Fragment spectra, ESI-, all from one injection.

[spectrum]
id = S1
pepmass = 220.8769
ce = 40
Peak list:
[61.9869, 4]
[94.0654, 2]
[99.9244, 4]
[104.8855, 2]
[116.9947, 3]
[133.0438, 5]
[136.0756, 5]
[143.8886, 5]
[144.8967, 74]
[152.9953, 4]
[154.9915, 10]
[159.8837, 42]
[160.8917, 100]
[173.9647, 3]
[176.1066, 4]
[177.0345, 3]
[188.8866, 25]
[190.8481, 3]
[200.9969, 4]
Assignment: Likely inorganic or metal-containing ion. Retention 63 s.

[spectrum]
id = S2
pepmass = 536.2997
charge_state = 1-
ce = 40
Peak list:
[78.9574, 7]
[147.1158, 5]
[152.9944, 16]
[206.0818, 5] = C11H12NO3-
[267.2331, 100] = C17H31O2-
[368.2992, 6]
[408.2801, 6]
[536.2976, 32] = C25H47NO9P- precursor
Assignment: Best ion formula, uncertain: C25H47NO9P-. Likely class: Glycerophospholipids. Retention 65 s.

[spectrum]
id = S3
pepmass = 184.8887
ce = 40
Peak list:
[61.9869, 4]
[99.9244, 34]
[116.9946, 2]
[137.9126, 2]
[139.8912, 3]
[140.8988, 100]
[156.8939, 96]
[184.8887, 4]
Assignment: Likely inorganic or metal-containing ion. Retention 71 s.

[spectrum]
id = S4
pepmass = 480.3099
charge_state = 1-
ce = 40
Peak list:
[78.9575, 18]
[152.9949, 2]
[168.0422, 2]
[224.0693, 8] = C7H15NO5P-
[255.2333, 100] = C16H31O2-
[480.3099, 18] = C23H47NO7P- precursor
Assignment: Ion C23H47NO7P-, likely [M-H]- of C23H48NO7P; structure open. Likely class: Glycerophospholipids. Retention 73 s.
Structure candidates for C23H48NO7P [M-H]-, most likely first: CCCCCCCCCCCCCCCC(=O)OCC(O)COP(=O)(O)OCCN(C)C 0.30; not listed 0.70

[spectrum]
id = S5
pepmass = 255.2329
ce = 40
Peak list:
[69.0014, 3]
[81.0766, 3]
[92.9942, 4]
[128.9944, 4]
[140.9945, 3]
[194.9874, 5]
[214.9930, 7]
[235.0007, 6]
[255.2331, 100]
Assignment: Ion formula C16H31O2-; adduct and structure open. May be an in-source fragment. Retention 74 s.

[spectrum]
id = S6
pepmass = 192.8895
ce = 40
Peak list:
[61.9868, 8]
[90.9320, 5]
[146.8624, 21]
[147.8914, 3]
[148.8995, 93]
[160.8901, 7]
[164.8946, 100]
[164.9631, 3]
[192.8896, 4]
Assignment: Likely inorganic or metal-containing ion. Retention 79 s.

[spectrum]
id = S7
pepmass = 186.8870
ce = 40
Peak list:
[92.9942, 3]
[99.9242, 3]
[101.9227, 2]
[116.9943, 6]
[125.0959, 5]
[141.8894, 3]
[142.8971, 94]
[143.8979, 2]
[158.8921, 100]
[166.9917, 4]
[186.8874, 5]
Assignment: Likely inorganic or metal-containing ion. Retention 79 s.

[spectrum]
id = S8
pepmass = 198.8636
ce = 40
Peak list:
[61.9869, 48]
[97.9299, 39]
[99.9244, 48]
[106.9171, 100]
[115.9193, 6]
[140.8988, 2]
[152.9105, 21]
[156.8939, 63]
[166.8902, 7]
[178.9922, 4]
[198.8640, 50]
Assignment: Likely inorganic or metal-containing ion. The spectrum may be mixed. Retention 81 s.

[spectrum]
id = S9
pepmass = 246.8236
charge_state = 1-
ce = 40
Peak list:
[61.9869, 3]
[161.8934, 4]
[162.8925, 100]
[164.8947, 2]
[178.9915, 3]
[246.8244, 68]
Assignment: Likely inorganic or metal-containing ion. Retention 86 s.

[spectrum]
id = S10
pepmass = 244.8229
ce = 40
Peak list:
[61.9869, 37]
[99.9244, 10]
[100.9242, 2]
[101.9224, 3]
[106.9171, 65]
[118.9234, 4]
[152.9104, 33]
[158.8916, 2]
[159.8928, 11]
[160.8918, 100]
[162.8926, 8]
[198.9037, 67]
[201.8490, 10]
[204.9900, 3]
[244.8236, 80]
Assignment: Likely inorganic or metal-containing ion. The spectrum may be mixed. Retention 87 s.

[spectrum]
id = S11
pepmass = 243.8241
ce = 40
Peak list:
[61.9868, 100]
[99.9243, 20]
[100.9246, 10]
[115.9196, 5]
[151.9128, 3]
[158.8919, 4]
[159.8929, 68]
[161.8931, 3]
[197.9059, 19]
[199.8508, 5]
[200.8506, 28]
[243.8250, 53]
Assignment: Likely inorganic or metal-containing ion. The spectrum may be mixed. Retention 88 s.

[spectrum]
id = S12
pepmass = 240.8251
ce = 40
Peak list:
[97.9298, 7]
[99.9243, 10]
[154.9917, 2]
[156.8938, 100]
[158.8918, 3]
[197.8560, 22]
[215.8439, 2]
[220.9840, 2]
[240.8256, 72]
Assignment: Likely inorganic or metal-containing ion. Retention 88 s.

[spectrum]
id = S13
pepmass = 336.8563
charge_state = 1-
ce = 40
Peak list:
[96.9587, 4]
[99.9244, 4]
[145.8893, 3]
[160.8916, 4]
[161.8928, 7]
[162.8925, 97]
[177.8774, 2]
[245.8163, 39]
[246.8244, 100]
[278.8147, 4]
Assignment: Likely inorganic or metal-containing ion. Retention 89 s.

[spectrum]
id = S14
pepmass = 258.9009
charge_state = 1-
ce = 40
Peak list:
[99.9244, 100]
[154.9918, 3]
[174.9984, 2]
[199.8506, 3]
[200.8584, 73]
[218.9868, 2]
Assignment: Likely inorganic or metal-containing ion. Retention 89 s.

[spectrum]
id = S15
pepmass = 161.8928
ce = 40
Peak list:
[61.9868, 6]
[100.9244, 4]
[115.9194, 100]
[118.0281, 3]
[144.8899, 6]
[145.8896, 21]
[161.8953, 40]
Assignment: Likely inorganic or metal-containing ion. The spectrum may be mixed. Retention 89 s.

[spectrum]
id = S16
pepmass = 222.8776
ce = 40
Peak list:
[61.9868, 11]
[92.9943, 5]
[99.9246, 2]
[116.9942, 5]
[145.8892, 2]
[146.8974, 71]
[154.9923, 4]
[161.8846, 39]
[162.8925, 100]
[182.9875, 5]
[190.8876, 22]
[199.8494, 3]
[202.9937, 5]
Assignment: Likely inorganic or metal-containing ion. Retention 90 s.

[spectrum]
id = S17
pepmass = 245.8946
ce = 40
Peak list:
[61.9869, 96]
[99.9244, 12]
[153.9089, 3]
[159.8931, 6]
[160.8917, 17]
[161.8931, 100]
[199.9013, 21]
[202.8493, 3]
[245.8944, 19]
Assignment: Likely inorganic or metal-containing ion. The spectrum may be mixed. Retention 92 s.

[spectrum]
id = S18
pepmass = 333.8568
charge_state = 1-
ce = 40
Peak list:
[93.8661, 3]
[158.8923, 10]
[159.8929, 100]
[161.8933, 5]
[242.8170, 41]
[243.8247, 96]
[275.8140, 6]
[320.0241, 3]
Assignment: Likely inorganic or metal-containing ion. Retention 95 s.

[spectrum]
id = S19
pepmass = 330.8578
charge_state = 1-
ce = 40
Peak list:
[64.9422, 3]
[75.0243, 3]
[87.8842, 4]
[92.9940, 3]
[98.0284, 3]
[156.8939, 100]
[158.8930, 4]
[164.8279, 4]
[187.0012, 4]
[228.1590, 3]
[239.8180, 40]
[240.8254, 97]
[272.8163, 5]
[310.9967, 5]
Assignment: Likely inorganic or metal-containing ion. Retention 95 s.

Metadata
Source: Mus musculus
Mass spectrometer: Thermo Q Exactive Plus Orbitrap
Material: heart
Treatment: transverse aortic constriction
Time: 8 weeks post-surgery
Genotype: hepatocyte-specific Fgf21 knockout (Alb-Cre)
Method: negative ion mode, reversed phase C18
Run details: sample source: Heart
Study: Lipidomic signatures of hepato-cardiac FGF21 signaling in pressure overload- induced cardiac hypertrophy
